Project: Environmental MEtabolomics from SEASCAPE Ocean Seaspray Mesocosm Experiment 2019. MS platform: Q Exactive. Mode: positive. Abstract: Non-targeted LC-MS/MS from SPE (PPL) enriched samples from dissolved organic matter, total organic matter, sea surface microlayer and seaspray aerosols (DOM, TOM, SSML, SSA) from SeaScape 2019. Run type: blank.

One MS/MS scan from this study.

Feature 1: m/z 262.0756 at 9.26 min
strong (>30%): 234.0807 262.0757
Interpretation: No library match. Formula: undetermined. Mass differences fit CO to 234.0807.
